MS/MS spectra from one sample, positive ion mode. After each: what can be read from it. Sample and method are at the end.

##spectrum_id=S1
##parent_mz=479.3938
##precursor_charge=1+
57.0701, 301 C4H9+
69.0699, 33
71.0855, 315 C5H11+
73.0647, 59 C4H9O+
83.0854, 40 C6H11+
85.1011, 216 C6H13+
87.0440, 50 C4H7O2+
89.0595, 1000
97.1011, 46 C7H13+
130.0861, 76
133.0857, 432
177.1119, 116
269.2471, 173
283.1748, 57 C12H27O7+
$$$$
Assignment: Tentatively 3,6,9,12,15,18-Hexaoxadotriacontan-1-ol, CCCCCCCCCCCCCCOCCOCCOCCOCCOCCOCCO or a related isomer (C26H54O7, [M+H]+). Eluted at 8.1 min.
Ranked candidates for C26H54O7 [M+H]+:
- 3,6,9,12,15,18-Hexaoxadotriacontan-1-ol, CCCCCCCCCCCCCCOCCOCCOCCOCCOCCOCCO (66%)
- other (34%)

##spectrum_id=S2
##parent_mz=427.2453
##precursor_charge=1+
57.0701, 628 C4H9+
69.0699, 206 C5H9+
71.0855, 531 C5H11+
81.0698, 370 C6H9+
83.0854, 322 C6H11+
85.1011, 359 C6H13+
87.0440, 1000 C4H7O2+
95.0854, 551 C7H11+
97.1011, 194 C7H13+
109.1011, 329 C8H13+
115.0388, 771 C5H7O3+
301.1406, 366 C16H22NaO4+
313.2733, 312
427.2398, 543
$$$$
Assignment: Ion C24H36NaO5+, likely [M+Na]+ of C24H36O5; structure open. A better scan would help confirm this. Eluted at 8.1 min.
Ranked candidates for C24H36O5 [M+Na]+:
- 2-O-octanoyl 1-O-octyl benzene-1,2-dicarboxylate, CCCCCCCCOC(=O)c1ccccc1C(=O)OC(=O)CCCCCCC (23%)
- other (77%)

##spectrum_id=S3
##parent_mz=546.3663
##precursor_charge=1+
57.0701, 288 C4H9+
71.0856, 317 C5H11+
81.0698, 96 C6H9+
83.0854, 94 C6H11+
85.1011, 235 C6H13+
89.0596, 1000 C4H9O2+
95.0855, 124 C7H11+
97.1012, 88 C7H13+
101.0597, 121 C5H9O2+
133.0858, 535 C6H13O3+
177.1121, 124 C8H17O4+
239.1486, 235 C10H23O6+
449.3832, 805 C25H53O6+
450.3871, 122
$$$$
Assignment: Tentatively CCCCCCCCCCCCCCCOCCOCCOCCOCCOCCOS(=O)(=O)O or a related isomer (C25H52O9S, [M+NH4]+). Eluted at 8.1 min.
Ranked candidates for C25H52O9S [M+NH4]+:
- CCCCCCCCCCCCCCCOCCOCCOCCOCCOCCOS(=O)(=O)O (68%)
- other (32%)

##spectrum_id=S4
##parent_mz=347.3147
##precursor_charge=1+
57.0701, 315 C4H9+
69.0699, 30
71.0855, 327 C5H11+
83.0855, 26
85.1011, 219 C6H13+
89.0596, 1000
90.0628, 23
97.1011, 24
107.0701, 66 C4H11O3+
130.0861, 90
133.0857, 182
151.0963, 362 C6H15O4+
$$$$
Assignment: [M+H]+ of C20H42O4; probably 2-[2-(2-tetradecoxyethoxy)ethoxy]ethanol, CCCCCCCCCCCCCCOCCOCCOCCO or a near isomer. Eluted at 8.1 min.
Ranked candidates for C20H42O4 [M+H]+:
- 2-[2-(2-tetradecoxyethoxy)ethoxy]ethanol, CCCCCCCCCCCCCCOCCOCCOCCO (71%)
- other (29%)

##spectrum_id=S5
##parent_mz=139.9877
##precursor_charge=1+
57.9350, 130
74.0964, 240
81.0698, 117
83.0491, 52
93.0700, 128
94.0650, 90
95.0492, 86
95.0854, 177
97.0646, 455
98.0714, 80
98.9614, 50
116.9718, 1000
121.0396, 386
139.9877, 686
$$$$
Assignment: Likely inorganic or metal-containing ion. A better scan would help confirm this. Eluted at 8.1 min.

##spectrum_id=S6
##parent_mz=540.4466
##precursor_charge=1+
57.0701, 281 C4H9+
59.0494, 76 C3H7O+
71.0855, 312 C5H11+
83.0854, 67 C6H11+
85.1011, 213 C6H13+
89.0596, 1000
117.0908, 65 C6H13O2+
130.0861, 68
133.0857, 552
177.1119, 186
285.2785, 64 C18H37O2+
327.2009, 123 C14H31O8+
461.2760, 71
523.4203, 155 C28H59O8+
$$$$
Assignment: Tentatively CCCCCCCCCCCCCCOCCOCCOCCOCCOCCOCCOCCO or a related isomer (C28H58O8, [M+NH4]+). Eluted at 8.1 min.
Ranked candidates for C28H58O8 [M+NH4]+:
- CCCCCCCCCCCCCCOCCOCCOCCOCCOCCOCCOCCO (52%)
- other (48%)

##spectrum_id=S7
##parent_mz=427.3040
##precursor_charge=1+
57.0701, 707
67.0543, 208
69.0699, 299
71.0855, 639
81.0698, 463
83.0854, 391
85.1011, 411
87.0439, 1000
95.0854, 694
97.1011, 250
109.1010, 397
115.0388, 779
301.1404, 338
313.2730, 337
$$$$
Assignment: Small ions: 115.0388 C5H7O3+, 109.1010 C8H13+, 97.1011 C7H13+, 95.0854 C7H11+, 87.0439 C4H7O2+, 85.1011 C6H13+, 83.0854 C6H11+, 81.0698 C6H9+, 71.0855 C5H11+, 69.0699 C5H9+, 67.0543 C5H7+, 57.0701 C4H9+. Ranked ion formulas (unconfirmed): C24H43O6+ (score 0.50, explains 95%). Eluted at 8.1 min.

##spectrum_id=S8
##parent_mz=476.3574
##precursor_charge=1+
57.0701, 214 C4H9+
71.0855, 208 C5H11+
83.0854, 117 C6H11+
85.1011, 142 C6H13+
95.0855, 193 C7H11+
111.0439, 177 C6H7O2+
129.0544, 139 C6H9O3+
185.0808, 145 C9H13O4+
201.1120, 383 C10H17O4+
203.0912, 248 C9H15O5+
289.1641, 107 C14H25O6+
313.2733, 1000 C19H37O3+
314.2765, 119
441.3206, 374 C25H45O6+
$$$$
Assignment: Tentative composition C25H50NO7+. Eluted at 8.1 min.

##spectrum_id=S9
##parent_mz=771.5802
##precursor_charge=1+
57.0338, 21
57.0701, 125 C4H9+
59.0493, 1000 C3H7O+
100.0756, 24
101.0960, 31
115.1116, 164 C7H15O+
117.0908, 102 C6H13O2+
173.1534, 217 C10H21O2+
$$$$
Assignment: Tentative composition C40H83O13+. Another ion of the same compound would help confirm this. Eluted at 8.1 min.

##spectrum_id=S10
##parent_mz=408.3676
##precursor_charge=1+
57.0701, 877 C4H9+
59.0493, 490 C3H7O+
71.0855, 1000 C5H11+
85.1011, 937 C6H13+
89.0596, 612
99.1167, 119 C7H15+
117.0908, 193 C6H13O2+
133.0858, 257
195.1226, 427 C8H19O5+
199.2054, 88 C13H27O+
257.2472, 131
371.2936, 102
372.2974, 114
391.3415, 262 C22H47O5+
$$$$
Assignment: Tentatively 2-[2-[2-(2-tetradecoxyethoxy)ethoxy]ethoxy]ethanol, CCCCCCCCCCCCCCOCCOCCOCCOCCO or a related isomer (C22H46O5, [M+NH4]+). Eluted at 8.1 min.
Ranked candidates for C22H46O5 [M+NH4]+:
- 2-[2-[2-(2-tetradecoxyethoxy)ethoxy]ethoxy]ethanol, CCCCCCCCCCCCCCOCCOCCOCCOCCO (38%)
- 1-[2-[2-[2-(2-methoxyethoxy)ethoxy]ethoxy]ethoxy]tridecane, CCCCCCCCCCCCCOCCOCCOCCOCCOC (4%)
- other (58%)

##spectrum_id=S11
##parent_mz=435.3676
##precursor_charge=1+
57.0701, 333 C4H9+
71.0855, 362 C5H11+
73.0648, 47 C4H9O+
83.0854, 41 C6H11+
85.1011, 249 C6H13+
87.0440, 45 C4H7O2+
89.0596, 1000
97.1011, 40 C7H13+
130.0862, 80
133.0858, 442
151.0963, 41 C6H15O4+
177.1120, 77
239.1486, 118 C10H23O6+
269.2473, 144
$$$$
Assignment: Tentatively CCCCCCCCCCCCCCOCCOCCOCCOCCOCCO or a related isomer (C24H50O6, [M+H]+). Eluted at 8.1 min.
Ranked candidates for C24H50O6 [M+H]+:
- CCCCCCCCCCCCCCOCCOCCOCCOCCOCCO (54%)
- other (46%)

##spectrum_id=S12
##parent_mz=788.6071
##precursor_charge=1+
57.0337, 20
57.0701, 105 C4H9+
59.0493, 1000 C3H7O+
101.0960, 35
115.1116, 206 C7H15O+
117.0908, 105 C6H13O2+
173.1534, 289 C10H21O2+
175.1325, 23
231.1951, 36
$$$$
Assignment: Ion C40H86NO13+, likely [M+NH4]+ of C40H82O13; structure open. Eluted at 8.1 min.
Ranked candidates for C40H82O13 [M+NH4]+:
- CCCCOCC(C)OCC(C)OCC(C)OCC(C)OCC(C)OCC(C)OCC(C)OCC(C)OCC(C)OCC(C)OCC(C)OCC(C)O (40%)
- CCCCOC(C)COC(C)COC(C)COC(C)COC(C)COC(C)COC(C)COC(C)COC(C)COC(C)COC(C)COC(C)CO (26%)
- other (34%)

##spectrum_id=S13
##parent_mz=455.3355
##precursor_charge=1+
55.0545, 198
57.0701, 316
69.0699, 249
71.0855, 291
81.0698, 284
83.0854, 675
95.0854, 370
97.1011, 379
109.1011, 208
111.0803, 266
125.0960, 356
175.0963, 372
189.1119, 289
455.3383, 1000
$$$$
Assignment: Ranked ion formulas (unconfirmed): C26H47O6+ (score 0.86, explains 100%). The first would be C26H46O6 as [M+H]+. If C26H47O6+: fragment formulas: 189.1119 C9H17O4+, 175.0963 C8H15O4+, 125.0960 C8H13O+, 111.0803 C7H11O+, 109.1011 C8H13+, 97.1011 C7H13+, 95.0854 C7H11+, 83.0854 C6H11+, 81.0698 C6H9+, 71.0855 C5H11+, 69.0699 C5H9+, 57.0701 C4H9+, 55.0545 C4H7+. Eluted at 8.1 min.

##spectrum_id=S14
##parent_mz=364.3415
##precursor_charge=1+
57.0701, 294 C4H9+
59.0494, 40
69.0700, 32
71.0855, 305 C5H11+
73.0284, 47 C3H5O2+
83.0855, 34
85.1011, 199 C6H13+
89.0596, 1000
97.1011, 41 C7H13+
107.0702, 68 C4H11O3+
130.0862, 81
133.0858, 246
151.0963, 816 C6H15O4+
347.3160, 167 C20H43O4+
$$$$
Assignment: Tentatively 2-[2-(2-tetradecoxyethoxy)ethoxy]ethanol, CCCCCCCCCCCCCCOCCOCCOCCO or a related isomer (C20H42O4, [M+NH4]+). Eluted at 8.1 min.
Ranked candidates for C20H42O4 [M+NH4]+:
- 2-[2-(2-tetradecoxyethoxy)ethoxy]ethanol, CCCCCCCCCCCCCCOCCOCCOCCO (63%)
- other (37%)

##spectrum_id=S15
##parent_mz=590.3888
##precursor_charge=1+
57.0701, 481 C4H9+
71.0855, 450 C5H11+
85.1011, 349 C6H13+
89.0596, 734 C4H9O2+
95.0855, 361 C7H11+
133.0858, 449 C6H13O3+
143.0702, 406 C7H11O3+
185.0808, 355 C9H13O4+
313.2734, 571 C19H37O3+
317.1224, 379 C14H21O8+
427.3038, 552 C24H43O6+
441.3204, 1000 C25H45O6+
455.3363, 558 C26H47O6+
493.4098, 396
$$$$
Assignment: Tentative composition C30H56NO10+. Eluted at 8.2 min.

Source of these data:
Source given for the study: built environment
Instrument: Q Exactive
Extract: 50% ethanol
Setting: office building
Surface location: stair_handrail
Material: metal surface swab
Method: C18 positive ESI Q Exactive Plus
Study: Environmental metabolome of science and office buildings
